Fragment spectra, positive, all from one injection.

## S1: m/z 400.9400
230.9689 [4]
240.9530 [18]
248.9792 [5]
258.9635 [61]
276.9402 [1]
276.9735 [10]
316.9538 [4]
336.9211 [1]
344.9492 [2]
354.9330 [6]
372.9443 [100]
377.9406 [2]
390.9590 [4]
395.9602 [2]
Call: Likely inorganic or metal-containing ion. Confidence 0.80. RT 0.6 min.

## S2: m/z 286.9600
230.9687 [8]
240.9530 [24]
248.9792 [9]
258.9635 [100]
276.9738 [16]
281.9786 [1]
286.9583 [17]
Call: Likely inorganic or metal-containing ion. Confidence 0.80. RT 0.6 min.

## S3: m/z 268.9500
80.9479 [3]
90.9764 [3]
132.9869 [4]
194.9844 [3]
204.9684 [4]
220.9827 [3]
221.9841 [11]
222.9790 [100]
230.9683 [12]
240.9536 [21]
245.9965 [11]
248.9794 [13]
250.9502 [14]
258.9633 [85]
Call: Likely inorganic or metal-containing ion. Confidence 0.80. RT 0.6 min.

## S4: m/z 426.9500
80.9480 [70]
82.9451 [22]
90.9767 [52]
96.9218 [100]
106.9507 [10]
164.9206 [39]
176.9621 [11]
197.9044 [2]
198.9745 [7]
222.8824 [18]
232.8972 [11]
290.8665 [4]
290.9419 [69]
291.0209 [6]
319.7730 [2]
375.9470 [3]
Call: Likely inorganic or metal-containing ion. Confidence 0.80. RT 0.6 min.

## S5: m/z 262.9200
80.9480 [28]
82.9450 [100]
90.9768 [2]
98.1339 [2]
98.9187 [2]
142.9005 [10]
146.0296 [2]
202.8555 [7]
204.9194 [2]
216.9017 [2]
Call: Likely inorganic or metal-containing ion. Confidence 0.80. RT 0.6 min.

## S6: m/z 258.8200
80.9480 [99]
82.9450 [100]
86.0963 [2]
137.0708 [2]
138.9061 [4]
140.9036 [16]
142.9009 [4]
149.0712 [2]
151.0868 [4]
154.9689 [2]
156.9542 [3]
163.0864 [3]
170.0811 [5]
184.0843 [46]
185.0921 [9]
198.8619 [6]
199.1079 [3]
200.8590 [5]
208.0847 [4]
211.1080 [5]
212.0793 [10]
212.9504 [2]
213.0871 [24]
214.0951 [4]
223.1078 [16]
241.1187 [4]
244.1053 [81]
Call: [M+H]+ of C4Cl6; best candidate, uncertain: Hexachlorobutadiene, ClC(Cl)=C(Cl)C(Cl)=C(Cl)Cl. RT 0.6 min.

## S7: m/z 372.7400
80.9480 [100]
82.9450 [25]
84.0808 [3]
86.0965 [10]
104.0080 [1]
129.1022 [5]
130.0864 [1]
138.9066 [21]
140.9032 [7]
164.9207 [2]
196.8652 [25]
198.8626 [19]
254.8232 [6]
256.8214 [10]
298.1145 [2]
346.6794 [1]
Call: Likely inorganic or metal-containing ion. Confidence 0.80. RT 0.6 min.

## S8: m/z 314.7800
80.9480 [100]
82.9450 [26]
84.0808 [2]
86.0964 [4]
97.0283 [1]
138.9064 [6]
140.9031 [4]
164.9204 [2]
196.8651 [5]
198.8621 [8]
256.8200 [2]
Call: Likely inorganic or metal-containing ion. Confidence 0.80. RT 0.6 min.

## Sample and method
Source given for the study: environmental samples
MS platform: Q Exactive
Extract: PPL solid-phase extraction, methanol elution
Latitude and longitude as deposited: 34.85 N, 121.54 W
Method: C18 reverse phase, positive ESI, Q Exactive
Material: seawater dissolved organic matter
Study: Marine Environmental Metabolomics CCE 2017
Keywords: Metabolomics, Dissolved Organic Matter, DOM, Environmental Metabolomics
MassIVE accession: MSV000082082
